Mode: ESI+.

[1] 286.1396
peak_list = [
    (128.9723,4),
    (129.0051,4),
    (129.0191,4),
    (129.0686,4),
    (143.0403,5),
    (181.0961,4),
    (191.7779,5),
    (192.8180,4),
    (192.8670,4),
    (192.8963,4),
    (211.1070,12,"C10H15N2O3+ (loss of C2H5NO2)"),
    (240.1336,100,"C11H18N3O3+ (loss of CH2O2)"),
    (262.7395,5),
    (268.1285,64,"C12H18N3O4+ (loss of H2O)")
]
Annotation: Likely formula C12H19N3O5 ([M+H]+, ion C12H20N3O5+). This scan alone may not settle the call. Retention 243 s.

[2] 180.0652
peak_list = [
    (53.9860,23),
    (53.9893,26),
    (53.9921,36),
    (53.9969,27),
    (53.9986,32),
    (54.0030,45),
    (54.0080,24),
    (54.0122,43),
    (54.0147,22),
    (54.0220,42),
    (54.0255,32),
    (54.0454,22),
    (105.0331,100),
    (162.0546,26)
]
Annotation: Tentatively Hippuric acid, O=C(O)CNC(=O)c1ccccc1 or a related isomer (C9H9NO3, [M+H]+). Some main peaks are unassigned, so the spectrum may be mixed. Retention 244 s.

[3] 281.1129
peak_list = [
    (120.0804,8,"C8H10N+"),
    (166.0859,15,"C9H12NO2+"),
    (235.1072,100,"C12H15N2O3+ (loss of CH2O2)"),
    (263.1022,11,"C13H15N2O4+ (loss of H2O)"),
    (265.0198,7)
]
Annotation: Likely formula C13H16N2O5 ([M+H]+, ion C13H17N2O5+). This scan alone may not settle the call. Retention 245 s.

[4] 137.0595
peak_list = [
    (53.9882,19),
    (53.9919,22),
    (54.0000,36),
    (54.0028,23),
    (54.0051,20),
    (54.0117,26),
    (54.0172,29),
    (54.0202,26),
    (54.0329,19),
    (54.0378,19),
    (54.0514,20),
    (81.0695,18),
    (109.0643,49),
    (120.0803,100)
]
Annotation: Neutral losses: CO to 109.0643. Retention 266 s.

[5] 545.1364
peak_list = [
    (223.0202,16),
    (248.0907,4,"C13H14NO4+"),
    (289.0308,7),
    (298.0521,12),
    (317.1129,41),
    (334.0521,5),
    (341.3495,7),
    (352.0627,7),
    (374.1357,4),
    (452.0933,36,"C19H22N3O6S2+ (loss of C2H7NO3)"),
    (467.0963,4),
    (470.1036,100,"C19H24N3O7S2+ (loss of C2H5NO2)"),
    (527.1247,9,"C21H27N4O8S2+ (loss of H2O)")
]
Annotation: Likely formula C21H28N4O9S2 ([M+H]+, ion C21H29N4O9S2+). Class: Carboxylic acids and derivatives. Retention 273 s.
Ranked candidates for C21H28N4O9S2 [M+H]+: NC(CSSCC(NC(=O)CCC(NC(=O)Cc1ccccc1)C(=O)O)C(=O)NCC(=O)O)C(=O)O (in silico), p=0.17 | none of these, p=0.83

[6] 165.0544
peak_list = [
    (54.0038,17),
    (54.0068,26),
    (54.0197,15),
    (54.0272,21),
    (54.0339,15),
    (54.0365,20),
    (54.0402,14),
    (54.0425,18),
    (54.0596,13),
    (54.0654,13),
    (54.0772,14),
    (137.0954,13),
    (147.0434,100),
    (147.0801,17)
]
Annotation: The ion is C9H9O3+. Some main peaks are unassigned, so the spectrum may be mixed. Retention 274 s.

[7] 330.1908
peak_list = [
    (105.0698,13,"C8H9+"),
    (123.0800,40,"C8H11O+"),
    (128.9923,16),
    (129.0580,11,"C9H7N+•"),
    (129.0681,11),
    (129.1069,12),
    (143.0267,19),
    (151.0749,92,"C9H11O2+"),
    (169.0851,25,"C9H13O3+"),
    (192.8048,14),
    (192.8482,11),
    (192.8791,15),
    (253.1062,100,"C13H17O5+ (loss of C3H11NO)"),
    (262.7518,16)
]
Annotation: The ion is C16H28NO6+. This scan alone may not settle the call. Retention 296 s.

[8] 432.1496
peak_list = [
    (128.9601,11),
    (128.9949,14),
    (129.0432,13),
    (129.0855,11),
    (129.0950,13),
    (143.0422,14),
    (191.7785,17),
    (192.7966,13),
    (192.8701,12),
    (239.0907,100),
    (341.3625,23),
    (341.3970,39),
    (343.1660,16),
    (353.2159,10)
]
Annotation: Tentative composition C18H26NO11+. Some main peaks are unassigned, so the spectrum may be mixed. Retention 300 s.

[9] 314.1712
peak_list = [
    (129.0583,17),
    (129.1113,12),
    (141.1024,14,"C7H13N2O+"),
    (143.0465,14,"C8H5N3+•"),
    (169.0966,15,"C8H13N2O2+"),
    (191.7845,15),
    (192.7767,16),
    (192.8345,17),
    (192.8953,16),
    (192.9746,13),
    (262.7351,12),
    (268.1651,100,"C13H22N3O3+ (loss of CH2O2)"),
    (296.1603,43,"C14H22N3O4+ (loss of H2O)"),
    (307.7073,12)
]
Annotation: Likely formula C14H23N3O5 ([M+H]+, ion C14H24N3O5+). Retention 301 s.

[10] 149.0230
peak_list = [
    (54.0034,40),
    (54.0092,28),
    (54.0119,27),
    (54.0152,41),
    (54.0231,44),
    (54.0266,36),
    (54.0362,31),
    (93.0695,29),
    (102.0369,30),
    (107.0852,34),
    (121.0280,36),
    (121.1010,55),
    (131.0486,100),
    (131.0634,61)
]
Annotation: Tentative composition C8H5O3+. Some main peaks are unassigned, so the spectrum may be mixed. Retention 303 s.

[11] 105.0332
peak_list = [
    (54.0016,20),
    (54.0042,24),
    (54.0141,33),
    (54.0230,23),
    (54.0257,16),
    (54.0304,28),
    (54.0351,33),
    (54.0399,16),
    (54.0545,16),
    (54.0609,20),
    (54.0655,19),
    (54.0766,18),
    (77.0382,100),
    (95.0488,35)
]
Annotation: The ion is C7H5O+. May be an in-source fragment. Some main peaks are unassigned, so the spectrum may be mixed. Retention 307 s.

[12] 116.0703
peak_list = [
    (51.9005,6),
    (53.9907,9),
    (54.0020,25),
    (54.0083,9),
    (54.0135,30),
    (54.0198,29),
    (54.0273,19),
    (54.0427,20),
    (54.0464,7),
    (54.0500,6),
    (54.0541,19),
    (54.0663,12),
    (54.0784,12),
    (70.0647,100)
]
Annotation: Tentatively Proline, O=C(O)C1CCCN1 or a related isomer (C5H9NO2, [M+H]+). Some main peaks are unassigned, so the spectrum may be mixed. Retention 307 s.

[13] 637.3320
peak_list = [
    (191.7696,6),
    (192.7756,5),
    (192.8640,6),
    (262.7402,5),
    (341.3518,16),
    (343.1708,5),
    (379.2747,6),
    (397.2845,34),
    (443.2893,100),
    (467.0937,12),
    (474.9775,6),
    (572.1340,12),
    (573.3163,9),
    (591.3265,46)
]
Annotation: Neutral losses: CH2O2 to 591.3265. Candidate ion formulas, none certain: C32H49N2O11+ (score 0.68, explains 59%). If C32H49N2O11+: fragments: 591.3265 C31H47N2O9+, 573.3163 C31H45N2O8+, 443.2893 C26H39N2O4+, 397.2845 C25H37N2O2+, 379.2747 C25H35N2O+, 343.1708 C12H27N2O9+. Retention 313 s.

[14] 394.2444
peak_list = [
    (128.9858,14),
    (129.0078,13),
    (129.0638,13),
    (143.0294,14),
    (192.8069,16),
    (220.1074,100,"C11H14N3O2+"),
    (235.1548,40,"C12H19N4O+"),
    (263.1497,95,"C13H19N4O2+"),
    (281.1623,14),
    (333.1920,15,"C17H25N4O3+ (loss of C2H7NO)"),
    (341.3508,38),
    (341.3953,12),
    (343.1844,12),
    (376.2342,17,"C19H30N5O3+ (loss of H2O)")
]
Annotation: Tentative composition C19H32N5O4+. Retention 316 s.

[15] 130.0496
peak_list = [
    (53.9826,6),
    (53.9859,10),
    (53.9976,16,"C2NO+ (loss of C3H8O2)"),
    (54.0028,13),
    (54.0088,9),
    (54.0115,7),
    (54.0209,10),
    (54.0248,8),
    (54.0297,6),
    (54.0410,8),
    (54.0518,6),
    (54.0620,7),
    (54.0737,6),
    (84.0439,100,"C4H6NO+ (loss of CH2O2)")
]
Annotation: Likely formula C5H7NO3 ([M+H]+, ion C5H8NO3+). Class: Carboxylic acids and derivatives. This scan alone may not settle the call. Retention 317 s.
Ranked candidates for C5H7NO3 [M+H]+: Pyroglutamic acid, O=C1CCC(C(=O)O)N1, p=0.19 | 4-hydroxy-2,3-dihydro-1H-pyrrole-2-carboxylic acid, O=C(O)C1CC(O)=CN1, p=0.09 | none of these, p=0.72

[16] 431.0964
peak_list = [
    (128.9628,5),
    (128.9980,4),
    (129.0210,7),
    (129.0511,6),
    (143.0326,9),
    (192.7882,8),
    (192.8682,5),
    (208.9529,4),
    (255.0644,100,"C15H11O4+"),
    (262.7412,5),
    (318.9235,6),
    (320.9198,16),
    (341.4030,20),
    (343.1720,7)
]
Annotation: Tentative composition C21H19O10+. Retention 320 s.

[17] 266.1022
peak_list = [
    (84.0440,5,"C4H6NO+"),
    (130.0494,100,"C5H8NO3+"),
    (148.0599,13,"C5H10NO4+"),
    (220.0963,5,"C12H14NO3+ (loss of CH2O2)"),
    (248.0910,35,"C13H14NO4+ (loss of H2O)")
]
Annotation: [M+H]+ of C13H15NO5; best candidate, uncertain: N-Phenylacetylglutamic acid, O=C(O)CCC(NC(=O)Cc1ccccc1)C(=O)O. Class: Carboxylic acids and derivatives. Retention 330 s.
Ranked candidates for C13H15NO5 [M+H]+: N-Phenylacetylglutamic acid, O=C(O)CCC(NC(=O)Cc1ccccc1)C(=O)O, p=0.51 | none of these, p=0.49

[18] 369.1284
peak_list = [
    (128.9061,5),
    (128.9389,5),
    (128.9488,6),
    (128.9817,6,"C4HO5+"),
    (129.0480,5),
    (130.0648,15,"C9H8N+"),
    (143.0307,7),
    (176.0700,100,"C10H10NO2+"),
    (192.7983,5),
    (262.7323,7),
    (341.3572,17),
    (341.4079,10),
    (343.1624,7),
    (352.1006,10,"C16H18NO8+ (loss of NH3)")
]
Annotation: Tentative composition C16H21N2O8+. Retention 337 s.

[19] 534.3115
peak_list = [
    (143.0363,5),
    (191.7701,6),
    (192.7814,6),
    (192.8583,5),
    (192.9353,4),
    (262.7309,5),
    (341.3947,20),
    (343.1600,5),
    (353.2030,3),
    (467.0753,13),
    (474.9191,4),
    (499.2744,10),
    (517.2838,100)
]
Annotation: Neutral losses: NH3 to 517.2838. Candidate ion formulas, none certain: C22H48NO13+ (score 0.47, explains 43%). Retention 338 s.

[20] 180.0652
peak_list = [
    (53.9818,9),
    (53.9849,9),
    (53.9906,7),
    (53.9928,12),
    (53.9951,9),
    (54.0031,11),
    (54.0075,11),
    (54.0152,8),
    (54.0234,6),
    (54.0267,7),
    (54.0381,7),
    (54.0592,7),
    (105.0330,100,"C7H5O+ (loss of C2H5NO2)"),
    (162.0546,26,"C9H8NO2+ (loss of H2O)")
]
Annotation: Tentatively Hippuric acid, O=C(O)CNC(=O)c1ccccc1 or a related isomer (C9H9NO3, [M+H]+). Retention 342 s.

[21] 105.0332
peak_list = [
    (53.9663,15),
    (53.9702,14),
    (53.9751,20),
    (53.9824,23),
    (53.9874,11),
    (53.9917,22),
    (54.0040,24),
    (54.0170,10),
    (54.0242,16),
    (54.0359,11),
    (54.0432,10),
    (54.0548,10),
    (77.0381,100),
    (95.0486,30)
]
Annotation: The ion is C7H5O+. May be an in-source fragment. Some main peaks are unassigned, so the spectrum may be mixed. Retention 354 s.

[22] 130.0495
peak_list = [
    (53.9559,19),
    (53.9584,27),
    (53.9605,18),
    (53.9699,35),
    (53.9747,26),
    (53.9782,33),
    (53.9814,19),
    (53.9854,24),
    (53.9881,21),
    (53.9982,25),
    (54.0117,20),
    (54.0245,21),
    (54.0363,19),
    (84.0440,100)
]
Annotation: The ion is C5H8NO3+. This scan alone may not settle the call. Some main peaks are unassigned, so the spectrum may be mixed. Retention 364 s.

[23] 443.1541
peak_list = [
    (128.8982,7),
    (128.9217,7),
    (128.9646,7),
    (128.9848,6),
    (143.0307,8),
    (192.8160,6),
    (231.1010,10,"C14H15O3+"),
    (249.1122,9,"C14H17O4+"),
    (262.7353,6),
    (267.1223,12,"C14H19O5+"),
    (341.3581,24),
    (343.1643,9),
    (407.1331,25,"C20H23O9+ (loss of 2 H2O)"),
    (425.1428,100,"C20H25O10+ (loss of H2O)")
]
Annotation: Tentative composition C20H27O11+. Retention 376 s.

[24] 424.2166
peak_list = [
    (128.9571,10),
    (128.9914,9),
    (129.0346,8),
    (129.0402,9),
    (143.0292,16),
    (192.7853,9),
    (192.8593,9),
    (231.1580,14,"C12H23O4+"),
    (262.7465,9),
    (307.6708,8),
    (341.3899,36),
    (343.1771,11),
    (371.1689,25,"C18H27O8+ (loss of 2 H2O + NH3)"),
    (389.1798,100,"C18H29O9+ (loss of H2O + NH3)")
]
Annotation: Likely formula C18H30O10 ([M+NH4]+, ion C18H34NO10+). This scan alone may not settle the call. Retention 387 s.

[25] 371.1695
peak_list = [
    (129.0698,10,"C10H9+"),
    (143.0318,11),
    (149.1321,100,"C11H17+"),
    (177.1272,21,"C12H17O+"),
    (191.1043,12),
    (195.1371,54,"C12H19O2+"),
    (213.1477,11,"C12H21O3+"),
    (262.7382,10),
    (341.2688,10),
    (341.3784,26),
    (341.4026,20),
    (343.1689,13),
    (353.1590,17,"C18H25O7+ (loss of H2O)"),
    (355.0690,55)
]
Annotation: Tentative composition C18H27O8+. Retention 388 s.

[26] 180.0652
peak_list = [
    (53.9843,12),
    (53.9871,15),
    (53.9910,10),
    (53.9952,17),
    (53.9982,10,"C2NO+"),
    (54.0056,17),
    (54.0110,19),
    (54.0145,14),
    (54.0181,12),
    (54.0243,10),
    (54.0266,13),
    (54.0328,11,"C3H4N+"),
    (105.0331,100,"C7H5O+ (loss of C2H5NO2)"),
    (162.0548,26,"C9H8NO2+ (loss of H2O)")
]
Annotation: Tentatively Hippuric acid, O=C(O)CNC(=O)c1ccccc1 or a related isomer (C9H9NO3, [M+H]+). Class: Benzene and substituted derivatives. Retention 389 s.
Ranked candidates for C9H9NO3 [M+H]+: Hippuric acid, O=C(O)CNC(=O)c1ccccc1, p=0.29 | none of these, p=0.71

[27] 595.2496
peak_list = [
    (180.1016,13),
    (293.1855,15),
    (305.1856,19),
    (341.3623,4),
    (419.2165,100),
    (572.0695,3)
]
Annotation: Neutral losses: C6H8O6 to 419.2165. Candidate ion formulas, none certain: C28H39N2O12+ (score 0.18, explains 64%). Retention 399 s.

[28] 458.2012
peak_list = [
    (128.9325,5),
    (128.9544,4),
    (143.0406,5),
    (151.0751,15,"C9H11O2+"),
    (191.7767,5),
    (192.8080,4),
    (247.1325,49,"C15H19O3+"),
    (262.7346,5),
    (265.1429,100,"C15H21O4+"),
    (307.6947,5),
    (341.3310,19),
    (343.1652,5),
    (353.2215,4),
    (414.3004,12)
]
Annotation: Likely formula C21H28O10 ([M+NH4]+, ion C21H32NO10+). This scan alone may not settle the call. Retention 403 s.

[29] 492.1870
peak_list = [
    (128.9506,3),
    (129.0043,4),
    (143.0419,4),
    (191.7798,5),
    (192.8132,4),
    (262.7398,4),
    (299.1272,100,"C18H19O4+"),
    (316.1938,12),
    (341.3893,14),
    (343.1700,3),
    (348.9245,4),
    (467.0911,9),
    (474.9237,3),
    (475.1589,41,"C24H27O10+ (loss of NH3)")
]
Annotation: Tentative composition C24H30NO10+. This scan alone may not settle the call. Retention 406 s.

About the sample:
Species: Homo sapiens
MS platform: LTQ Orbitrap
Study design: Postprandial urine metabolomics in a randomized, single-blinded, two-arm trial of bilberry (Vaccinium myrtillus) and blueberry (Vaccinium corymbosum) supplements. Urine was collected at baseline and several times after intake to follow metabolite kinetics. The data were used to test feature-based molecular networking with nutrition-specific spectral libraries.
Sample metadata: method: positive ionization, DDA, LTQ Orbitrap; treatment: bilberry (Vaccinium myrtillus) supplement; time: 24 h; material: urine
Study: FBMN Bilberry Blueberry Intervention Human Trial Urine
